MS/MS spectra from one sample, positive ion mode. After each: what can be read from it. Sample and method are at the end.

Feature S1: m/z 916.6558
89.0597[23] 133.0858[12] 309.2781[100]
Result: Likely CCCCCCCCC=CCCCCCCCC(=O)OCCOCCOCCOCCOCCOCCOCCOCCOCCOCCOCCOCCOCCOCCO or a close isomer (C46H90O16, [M+NH4]+). Retention 397 s.
Candidates for C46H90O16 [M+NH4]+, with the chance of each: CCCCCCCCC=CCCCCCCCC(=O)OCCOCCOCCOCCOCCOCCOCCOCCOCCOCCOCCOCCOCCOCCO: 0.75 | something else: 0.25
Peaks: 89.0597 C4H9O2+ | 133.0858 C6H13O3+ | 309.2781 C20H37O2+

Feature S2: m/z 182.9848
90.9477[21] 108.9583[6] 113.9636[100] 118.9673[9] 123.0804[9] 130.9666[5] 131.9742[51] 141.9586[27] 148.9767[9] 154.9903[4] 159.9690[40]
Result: Reads as inorganic or metal-containing ion. Retention 398 s.

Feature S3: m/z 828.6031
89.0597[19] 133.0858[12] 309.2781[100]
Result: [M+NH4]+ of C42H82O14; a weak lead is CCCCCCCCC=CCCCCCCCC(=O)OCCOCCOCCOCCOCCOCCOCCOCCOCCOCCOCCOCCO or something close to it. Retention 399 s.
Candidates for C42H82O14 [M+NH4]+, with the chance of each: CCCCCCCCC=CCCCCCCCC(=O)OCCOCCOCCOCCOCCOCCOCCOCCOCCOCCOCCOCCO: 0.68 | something else: 0.32
Peaks: 89.0597 C4H9O2+ | 133.0858 C6H13O3+ | 309.2781 C20H37O2+

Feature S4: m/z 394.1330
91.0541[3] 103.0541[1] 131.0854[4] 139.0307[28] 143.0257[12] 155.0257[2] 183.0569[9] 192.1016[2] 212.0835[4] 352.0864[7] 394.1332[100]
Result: Neutral losses: C3H6 to 352.0864. Candidate ion formulas, none certain: C21H26Cl2NO2+, score 0.53. Top candidate: [M+H]+ of C21H25Cl2NO2. Under C21H26Cl2NO2+: main product ions: 352.0864 C18H20Cl2NO2+, 212.0835 C11H15ClNO+, 192.1016 C11H14NO2+, 183.0569 C10H12ClO+, 155.0257 C8H8ClO+, 143.0257 C7H8ClO+, 139.0307 C8H8Cl+, 131.0854 C10H11+, 103.0541 C8H7+, 91.0541 C7H7+. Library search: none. Retention 400 s.

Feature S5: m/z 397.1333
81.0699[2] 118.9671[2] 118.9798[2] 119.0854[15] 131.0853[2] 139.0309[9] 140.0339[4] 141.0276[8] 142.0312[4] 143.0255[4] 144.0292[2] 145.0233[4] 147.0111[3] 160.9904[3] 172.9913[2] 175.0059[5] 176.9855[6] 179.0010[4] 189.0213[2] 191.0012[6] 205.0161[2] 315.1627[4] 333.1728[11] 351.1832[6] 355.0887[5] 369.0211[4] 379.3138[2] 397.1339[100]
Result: Small ions: 144.0292 C5H6NO4+, 131.0853 C10H11+, 119.0854 C9H11+, 81.0699 C6H9+. No confident formula. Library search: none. Retention 400 s.

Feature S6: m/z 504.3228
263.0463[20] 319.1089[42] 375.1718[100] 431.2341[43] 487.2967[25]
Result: [M+NH4]+ of C29H43O4P; best candidate, uncertain: CC(C)(C)c1cc2c(c(C(C)(C)C)c1)OP(=O)(O)Oc1c(cc(C(C)(C)C)cc1C(C)(C)C)C2. Retention 401 s.
Candidates for C29H43O4P [M+NH4]+, with the chance of each: CC(C)(C)c1cc2c(c(C(C)(C)C)c1)OP(=O)(O)Oc1c(cc(C(C)(C)C)cc1C(C)(C)C)C2: 0.63 | something else: 0.37
Peaks: 263.0463 C13H12O4P+ | 319.1089 C17H20O4P+ | 375.1718 C21H28O4P+ | 431.2341 C25H36O4P+ loss of C4H11N | 487.2967 C29H44O4P+ loss of NH3

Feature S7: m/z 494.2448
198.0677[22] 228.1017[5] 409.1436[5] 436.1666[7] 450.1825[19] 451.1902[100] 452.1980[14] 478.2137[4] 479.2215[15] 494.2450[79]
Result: Neutral losses: C3H6 to 452.1980. Candidate ion formulas, none certain: C30H37ClNO3+, score 0.13. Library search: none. Retention 405 s.

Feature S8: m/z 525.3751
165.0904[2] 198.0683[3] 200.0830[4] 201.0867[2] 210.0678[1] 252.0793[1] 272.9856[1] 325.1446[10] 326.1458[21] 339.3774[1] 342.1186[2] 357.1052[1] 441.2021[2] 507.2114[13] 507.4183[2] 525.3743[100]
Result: Tentative composition C28H54NaO7+. Another ion of the same compound would help confirm this. Retention 408 s.

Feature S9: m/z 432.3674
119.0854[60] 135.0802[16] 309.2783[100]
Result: Likely formula C24H46O5 ([M+NH4]+, ion C24H50NO5+). Much of the strong signal is not assigned to this ion. Retention 411 s.

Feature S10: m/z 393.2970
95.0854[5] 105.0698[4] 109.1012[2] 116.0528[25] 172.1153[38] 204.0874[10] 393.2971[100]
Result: Tentative composition C22H42NaO4+. A better scan would help confirm this. Retention 412 s.

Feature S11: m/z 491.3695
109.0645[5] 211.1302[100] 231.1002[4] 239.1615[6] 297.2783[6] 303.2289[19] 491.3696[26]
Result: Tentative composition C28H52NaO5+. A better scan would help confirm this. Retention 412 s.
Peaks: 109.0645 C7H9O+ | 211.1302 C10H20NaO3+ | 239.1615 C12H24NaO3+ | 297.2783 C19H37O2+ | 303.2289 C18H32NaO2+ | 491.3696 precursor

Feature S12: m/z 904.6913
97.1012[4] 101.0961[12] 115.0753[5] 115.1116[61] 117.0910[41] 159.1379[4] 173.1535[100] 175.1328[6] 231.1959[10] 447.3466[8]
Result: Tentative composition C46H98NO15+. Class: Organooxygen compounds. Retention 413 s.
Candidates for C46H94O15 [M+NH4]+, with the chance of each: CCCCOCC(C)OCC(C)OCC(C)OCC(C)OCC(C)OCC(C)OCC(C)OCC(C)OCC(C)OCC(C)OCC(C)OCC(C)OCC(C)OCC(C)O: 0.43 | CCCCOC(C)COC(C)COC(C)COC(C)COC(C)COC(C)COC(C)COC(C)COC(C)COC(C)COC(C)COC(C)COC(C)COC(C)CO: 0.09 | something else: 0.48
Peaks: 97.1012 C7H13+ | 101.0961 C6H13O+ | 115.0753 C6H11O2+ | 115.1116 C7H15O+ | 117.0910 C6H13O2+ | 159.1379 C9H19O2+ | 173.1535 C10H21O2+ | 175.1328 C9H19O3+ | 231.1959 C13H27O3+ | 447.3466 C28H47O4+

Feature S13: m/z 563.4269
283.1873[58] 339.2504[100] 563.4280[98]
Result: Tentative composition C32H60NaO6+. Retention 413 s.
Peaks: 283.1873 C14H28NaO4+ | 339.2504 C18H36NaO4+ | 563.4280 precursor

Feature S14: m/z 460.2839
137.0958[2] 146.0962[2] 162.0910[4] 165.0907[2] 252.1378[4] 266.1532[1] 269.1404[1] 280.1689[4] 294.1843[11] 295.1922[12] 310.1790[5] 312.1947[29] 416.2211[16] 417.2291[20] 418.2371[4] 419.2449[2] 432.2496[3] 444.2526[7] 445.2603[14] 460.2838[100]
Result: Tentative composition C30H38NO3+. A better scan would help confirm this. Retention 415 s.
Peaks: 137.0958 C9H13O+ | 146.0962 C10H12N+ | 162.0910 C10H12NO+ | 165.0907 C10H13O2+ | 252.1378 C17H18NO+ | 266.1532 C18H20NO+ | 280.1689 C19H22NO+ | 294.1843 C20H24NO+ | 295.1922 C20H25NO+• | 310.1790 C20H24NO2+ | 312.1947 C20H26NO2+ | 416.2211 C27H30NO3+ loss of C3H8 | 417.2291 C27H31NO3+• | 418.2371 C27H32NO3+ loss of C3H6 | 444.2526 C29H34NO3+ loss of CH4 | 445.2603 C29H35NO3+• | 460.2838 precursor

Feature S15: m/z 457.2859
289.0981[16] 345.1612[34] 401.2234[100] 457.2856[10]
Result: Likely formula C28H41O3P ([M+H]+, ion C28H42O3P+). Retention 420 s.
Candidates for C28H41O3P [M+H]+, with the chance of each: CC(C)(C)c1cc(C(C)(C)C)c2op(O)oc3c(C(C)(C)C)cc(C(C)(C)C)cc3c2c1: 0.27 | something else: 0.73
Peaks: 289.0981 C16H18O3P+ | 345.1612 C20H26O3P+ | 401.2234 C24H34O3P+ loss of C4H8 | 457.2856 precursor

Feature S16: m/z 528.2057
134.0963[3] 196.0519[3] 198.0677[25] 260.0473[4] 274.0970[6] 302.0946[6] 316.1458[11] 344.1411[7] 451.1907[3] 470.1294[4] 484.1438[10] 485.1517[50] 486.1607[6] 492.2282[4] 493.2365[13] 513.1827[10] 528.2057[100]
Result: Neutral losses: C3H6 to 486.1607. Small ions: 134.0963 C9H12N+. No confident formula. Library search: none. Retention 425 s.

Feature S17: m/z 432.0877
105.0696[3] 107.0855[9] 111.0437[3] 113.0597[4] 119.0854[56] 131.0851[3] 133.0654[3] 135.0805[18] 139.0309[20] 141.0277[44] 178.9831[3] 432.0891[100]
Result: Small ions: 135.0805 C9H11O+, 131.0851 C10H11+, 119.0854 C9H11+, 113.0597 C6H9O2+, 107.0855 C8H11+. No confident formula. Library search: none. Retention 427 s.

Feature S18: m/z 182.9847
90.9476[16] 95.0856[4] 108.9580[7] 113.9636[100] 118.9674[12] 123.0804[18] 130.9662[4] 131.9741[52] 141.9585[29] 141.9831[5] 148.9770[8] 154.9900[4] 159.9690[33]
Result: Reads as inorganic or metal-containing ion. Retention 428 s.

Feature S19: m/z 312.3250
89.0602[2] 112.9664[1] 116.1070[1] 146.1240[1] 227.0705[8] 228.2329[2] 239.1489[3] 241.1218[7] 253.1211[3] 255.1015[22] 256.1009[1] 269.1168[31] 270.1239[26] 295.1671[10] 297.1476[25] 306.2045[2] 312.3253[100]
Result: Tentative composition C20H42NO+. A better scan would help confirm this. Retention 429 s.

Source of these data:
Sample origin: Homo sapiens
Acquired on: Q Exactive
Preparation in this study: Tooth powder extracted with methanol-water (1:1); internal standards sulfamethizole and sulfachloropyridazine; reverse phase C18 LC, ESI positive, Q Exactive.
Extract: methanol-water (1:1)
Clinical group: no disease reported
Material: tooth powder
Method: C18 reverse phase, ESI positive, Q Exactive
Dataset: phase2 1000 teeth
Keywords: Teeth, Stains
